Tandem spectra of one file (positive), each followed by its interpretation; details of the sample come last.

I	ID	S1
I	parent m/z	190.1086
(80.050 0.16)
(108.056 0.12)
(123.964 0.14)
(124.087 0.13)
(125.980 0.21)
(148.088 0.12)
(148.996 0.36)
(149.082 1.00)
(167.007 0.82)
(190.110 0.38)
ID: Composition C9H12N5+; not identified further. This scan alone may not settle the call. Eluted at 12.2 min.

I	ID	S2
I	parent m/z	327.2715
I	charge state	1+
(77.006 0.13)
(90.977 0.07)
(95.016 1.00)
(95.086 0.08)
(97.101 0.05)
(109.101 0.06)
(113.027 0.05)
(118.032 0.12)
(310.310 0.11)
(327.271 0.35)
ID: Low-mass fragments fit 109.101 C8H13+, 97.101 C7H13+, 95.086 C7H11+. Eluted at 10.8 min.

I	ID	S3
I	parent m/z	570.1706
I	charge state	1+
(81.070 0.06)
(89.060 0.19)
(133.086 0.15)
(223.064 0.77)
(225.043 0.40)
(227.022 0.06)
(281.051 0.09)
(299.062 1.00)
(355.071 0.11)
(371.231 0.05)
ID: Reads as siloxane background ion. Eluted at 11.1 min.

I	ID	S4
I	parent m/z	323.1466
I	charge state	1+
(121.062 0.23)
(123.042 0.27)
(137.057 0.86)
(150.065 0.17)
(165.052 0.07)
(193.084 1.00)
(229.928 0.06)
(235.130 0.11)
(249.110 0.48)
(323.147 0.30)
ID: Best ion formula, uncertain: C15H24NaO6+. Eluted at 8.7 min.
Peak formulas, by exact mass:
  121.062 = C6H10NaO+
  123.042 = C5H8NaO2+
  137.057 = C6H10NaO2+
  165.052 = C7H10NaO3+
  193.084 = C9H14NaO3+
  235.130 = C12H20NaO3+
  249.110 = C12H18NaO4+
  323.147 = C15H24NaO6+ (precursor)

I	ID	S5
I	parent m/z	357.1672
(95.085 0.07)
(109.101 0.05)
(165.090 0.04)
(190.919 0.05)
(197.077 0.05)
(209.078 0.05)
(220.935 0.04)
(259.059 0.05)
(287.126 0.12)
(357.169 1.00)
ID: Best ion formula, uncertain: C19H26NaO5+. Eluted at 10.5 min.
Peak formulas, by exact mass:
  95.085 = C7H11+
  109.101 = C8H13+
  165.090 = C10H13O2+
  287.126 = C15H20NaO4+
  357.169 = C19H26NaO5+ (precursor)
Possible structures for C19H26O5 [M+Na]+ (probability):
  CCC(C)C(=O)OCC1(c2ccc(C)cc2OC(=O)C(C)C)CO1 0.12
  something else 0.88

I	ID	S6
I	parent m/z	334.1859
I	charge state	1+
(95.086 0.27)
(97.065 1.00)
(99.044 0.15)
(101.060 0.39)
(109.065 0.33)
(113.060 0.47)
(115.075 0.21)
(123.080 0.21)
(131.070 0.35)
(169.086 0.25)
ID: Ion C15H28NO7+, likely [M+NH4]+ of C15H24O7; structure open. Eluted at 7.0 min.
Peak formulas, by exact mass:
  95.086 = C7H11+
  97.065 = C6H9O+
  99.044 = C5H7O2+
  101.060 = C5H9O2+
  109.065 = C7H9O+
  113.060 = C6H9O2+
  115.075 = C6H11O2+
  123.080 = C8H11O+
  131.070 = C6H11O3+
  169.086 = C9H13O3+
Possible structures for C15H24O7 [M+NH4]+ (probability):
  CC1(C)OCC(C2OC(C)(C)OC2C2OC(C)(C)OC2=O)O1 0.11
  something else 0.89

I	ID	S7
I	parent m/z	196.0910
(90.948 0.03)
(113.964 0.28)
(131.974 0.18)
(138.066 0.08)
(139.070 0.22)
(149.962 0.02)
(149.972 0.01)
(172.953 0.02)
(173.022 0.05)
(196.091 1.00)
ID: Reads as iron adduct ion (FeC10H20+). Eluted at 1.2 min.

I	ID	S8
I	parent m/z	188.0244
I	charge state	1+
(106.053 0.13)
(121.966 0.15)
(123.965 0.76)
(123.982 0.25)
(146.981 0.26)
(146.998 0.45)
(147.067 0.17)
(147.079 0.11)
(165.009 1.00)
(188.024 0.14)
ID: Reads as iron adduct ion (FeC5H12N2O2+). Eluted at 12.9 min.

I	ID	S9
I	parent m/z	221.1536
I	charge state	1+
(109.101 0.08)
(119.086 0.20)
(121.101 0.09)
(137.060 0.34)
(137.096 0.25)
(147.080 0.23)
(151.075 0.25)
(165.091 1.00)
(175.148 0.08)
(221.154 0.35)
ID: Tentatively 2,6-Di-tert-butyl-1,4-benzoquinone, CC(C)(C)C1=CC(=O)C=C(C(C)(C)C)C1=O (C14H20O2, [M+H]+). Eluted at 10.2 min.
Peak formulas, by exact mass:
  109.101 = C8H13+
  119.086 = C9H11+
  121.101 = C9H13+
  137.060 = C8H9O2+
  137.096 = C9H13O+
  147.080 = C10H11O+
  151.075 = C9H11O2+
  165.091 = C10H13O2+
  175.148 = C13H19+
  221.154 = C14H21O2+ (precursor)
Possible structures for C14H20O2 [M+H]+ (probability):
  2,6-Di-tert-butyl-1,4-benzoquinone, CC(C)(C)C1=CC(=O)C=C(C(C)(C)C)C1=O 0.62
  CC(C)(C)C1=CC(=O)C(C(C)(C)C)=CC1=O 0.07
  2,2,5,7,8-Pentamethyl-6-chromanol, Cc1c(C)c2c(c(C)c1O)CCC(C)(C)O2 0.06
  2,6-di(butan-2-yl)cyclohexa-2,5-diene-1,4-dione, CCC(C)C1=CC(=O)C=C(C(C)CC)C1=O 0.04
  something else 0.21

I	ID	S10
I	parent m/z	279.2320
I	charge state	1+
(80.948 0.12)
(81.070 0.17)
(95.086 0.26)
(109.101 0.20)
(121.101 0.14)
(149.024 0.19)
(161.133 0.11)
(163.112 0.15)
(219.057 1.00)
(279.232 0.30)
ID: Composition C18H31O2+; not identified further. Eluted at 9.7 min.

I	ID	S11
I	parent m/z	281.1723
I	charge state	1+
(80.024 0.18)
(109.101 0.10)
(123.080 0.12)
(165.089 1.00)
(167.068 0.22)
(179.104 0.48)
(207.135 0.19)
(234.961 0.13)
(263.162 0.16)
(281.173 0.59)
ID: Best ion formula, uncertain: C14H26NaO4+. Eluted at 8.2 min.
Peak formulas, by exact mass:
  109.101 = C8H13+
  123.080 = C8H11O+
  165.089 = C8H14NaO2+
  167.068 = C7H12NaO3+
  179.104 = C9H16NaO2+
  207.135 = C11H20NaO2+
  263.162 = C14H24NaO3+
  281.173 = C14H26NaO4+ (precursor)

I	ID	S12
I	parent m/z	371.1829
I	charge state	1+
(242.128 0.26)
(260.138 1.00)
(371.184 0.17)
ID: Ranked ion formulas (unconfirmed): C20H28NaO5+ (92% of fragment height). Eluted at 9.9 min.

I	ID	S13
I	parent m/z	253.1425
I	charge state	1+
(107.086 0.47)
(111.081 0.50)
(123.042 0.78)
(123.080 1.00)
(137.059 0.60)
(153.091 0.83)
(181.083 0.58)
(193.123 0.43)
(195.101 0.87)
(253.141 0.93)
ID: Losses from the precursor: C6H10O4 to 107.086. Low-mass fragments fit 153.091 C9H13O2+, 123.080 C8H11O+, 111.081 C7H11O+, 107.086 C8H11+. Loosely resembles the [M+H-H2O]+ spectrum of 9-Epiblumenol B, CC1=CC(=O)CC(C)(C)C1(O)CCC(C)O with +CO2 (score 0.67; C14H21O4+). Eluted at 5.9 min.

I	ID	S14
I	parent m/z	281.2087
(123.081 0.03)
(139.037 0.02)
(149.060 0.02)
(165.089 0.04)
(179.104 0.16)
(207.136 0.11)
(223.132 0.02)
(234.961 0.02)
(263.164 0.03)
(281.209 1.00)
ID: Ion C15H30NaO3+, likely [M+Na]+ of C15H30O3; structure open. Eluted at 8.0 min.
Peak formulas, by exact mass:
  123.081 = C8H11O+
  139.037 = C5H8NaO3+
  165.089 = C8H14NaO2+
  179.104 = C9H16NaO2+
  207.136 = C11H20NaO2+
  281.209 = C15H30NaO3+ (precursor)

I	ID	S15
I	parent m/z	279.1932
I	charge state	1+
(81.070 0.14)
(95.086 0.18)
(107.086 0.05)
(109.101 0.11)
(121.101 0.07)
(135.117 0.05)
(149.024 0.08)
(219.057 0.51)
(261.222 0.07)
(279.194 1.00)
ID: Best ion formula, uncertain: C15H28NaO3+. This scan alone may not settle the call. Eluted at 9.7 min.

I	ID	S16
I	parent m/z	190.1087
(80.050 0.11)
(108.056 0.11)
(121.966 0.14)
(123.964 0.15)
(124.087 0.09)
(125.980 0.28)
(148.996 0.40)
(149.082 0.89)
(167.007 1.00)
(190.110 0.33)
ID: Composition C9H12N5+; not identified further. This scan alone may not settle the call. Much of the strong signal is not assigned to this ion. Eluted at 12.8 min.

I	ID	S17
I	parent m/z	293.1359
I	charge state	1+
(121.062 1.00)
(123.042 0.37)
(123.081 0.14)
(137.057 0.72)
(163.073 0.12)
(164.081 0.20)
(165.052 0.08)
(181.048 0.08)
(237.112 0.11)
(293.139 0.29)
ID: Best ion formula, uncertain: C14H22NaO5+. Eluted at 9.3 min.
Peak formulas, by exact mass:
  121.062 = C6H10NaO+
  123.042 = C5H8NaO2+
  123.081 = C8H11O+
  137.057 = C6H10NaO2+
  163.073 = C8H12NaO2+
  165.052 = C7H10NaO3+
  181.048 = C7H10NaO4+
  237.112 = C13H17O4+
  293.139 = C14H22NaO5+ (precursor)

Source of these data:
Mass spectrometer: Q Exactive
Run type: blank
Method: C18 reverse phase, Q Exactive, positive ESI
Title: Lab ETNP 2017 and 2018
